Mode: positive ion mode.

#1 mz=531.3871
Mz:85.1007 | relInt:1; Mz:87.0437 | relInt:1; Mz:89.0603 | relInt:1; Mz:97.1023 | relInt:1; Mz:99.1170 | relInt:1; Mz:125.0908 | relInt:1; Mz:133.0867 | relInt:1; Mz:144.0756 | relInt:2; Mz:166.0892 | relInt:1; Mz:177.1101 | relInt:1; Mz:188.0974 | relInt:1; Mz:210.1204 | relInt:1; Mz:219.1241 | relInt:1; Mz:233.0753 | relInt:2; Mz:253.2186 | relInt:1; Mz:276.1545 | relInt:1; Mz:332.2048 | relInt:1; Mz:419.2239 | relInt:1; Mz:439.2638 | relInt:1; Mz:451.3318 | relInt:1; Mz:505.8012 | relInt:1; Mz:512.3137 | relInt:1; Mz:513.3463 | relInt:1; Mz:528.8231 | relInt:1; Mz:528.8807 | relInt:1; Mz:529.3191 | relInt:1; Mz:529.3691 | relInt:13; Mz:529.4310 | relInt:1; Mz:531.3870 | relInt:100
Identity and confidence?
Ion formula probably C27H56NaO8+. This ion alone may not settle the call. Eluted at 383 s.

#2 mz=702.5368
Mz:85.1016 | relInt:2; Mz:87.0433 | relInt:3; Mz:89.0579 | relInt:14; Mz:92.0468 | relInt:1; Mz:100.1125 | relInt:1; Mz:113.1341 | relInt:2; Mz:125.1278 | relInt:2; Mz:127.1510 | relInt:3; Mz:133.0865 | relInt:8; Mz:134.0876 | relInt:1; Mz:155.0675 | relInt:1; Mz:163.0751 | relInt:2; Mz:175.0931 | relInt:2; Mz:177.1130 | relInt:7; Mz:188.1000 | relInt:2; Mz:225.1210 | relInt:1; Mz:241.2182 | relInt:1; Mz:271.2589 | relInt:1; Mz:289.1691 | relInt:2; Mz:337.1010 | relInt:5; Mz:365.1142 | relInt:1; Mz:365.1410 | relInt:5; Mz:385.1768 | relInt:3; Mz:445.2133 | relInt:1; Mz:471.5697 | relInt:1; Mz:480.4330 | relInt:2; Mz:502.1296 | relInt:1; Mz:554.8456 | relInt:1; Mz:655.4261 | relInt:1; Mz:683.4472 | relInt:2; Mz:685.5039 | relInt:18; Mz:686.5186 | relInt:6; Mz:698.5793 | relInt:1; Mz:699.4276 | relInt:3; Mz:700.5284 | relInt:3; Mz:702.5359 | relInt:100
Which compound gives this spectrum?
Ion formula probably C35H76NO12+. A better scan would help confirm this. Eluted at 384 s.

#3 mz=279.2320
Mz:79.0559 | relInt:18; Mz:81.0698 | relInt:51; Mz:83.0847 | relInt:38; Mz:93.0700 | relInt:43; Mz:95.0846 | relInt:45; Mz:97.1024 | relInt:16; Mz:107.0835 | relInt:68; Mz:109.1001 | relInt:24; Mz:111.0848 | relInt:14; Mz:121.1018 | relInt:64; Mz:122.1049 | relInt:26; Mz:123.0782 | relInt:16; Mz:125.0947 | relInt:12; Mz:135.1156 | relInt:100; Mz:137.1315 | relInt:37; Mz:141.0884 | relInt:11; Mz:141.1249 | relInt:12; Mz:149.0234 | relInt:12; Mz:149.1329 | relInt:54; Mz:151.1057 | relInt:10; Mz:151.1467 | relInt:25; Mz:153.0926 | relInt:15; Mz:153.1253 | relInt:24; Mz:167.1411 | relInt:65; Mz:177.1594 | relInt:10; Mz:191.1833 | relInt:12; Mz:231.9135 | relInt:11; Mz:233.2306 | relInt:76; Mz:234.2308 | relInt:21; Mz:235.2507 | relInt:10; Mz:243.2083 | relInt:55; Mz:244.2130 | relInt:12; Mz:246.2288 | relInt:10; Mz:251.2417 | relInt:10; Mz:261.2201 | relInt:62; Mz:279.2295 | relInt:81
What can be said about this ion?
Composition C18H31O2+; not identified further. A better scan would help confirm this. Eluted at 382 s.

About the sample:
Organism: Homo sapiens
Instrument: maXis
Run details: material: feces
Dataset: Danone fermentation study
MassIVE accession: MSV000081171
